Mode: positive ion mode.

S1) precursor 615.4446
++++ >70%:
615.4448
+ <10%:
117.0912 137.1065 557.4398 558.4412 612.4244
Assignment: Small ions: 137.1065 C8H13N2+, 117.0912 C6H13O2+. Retention 8.2 min.
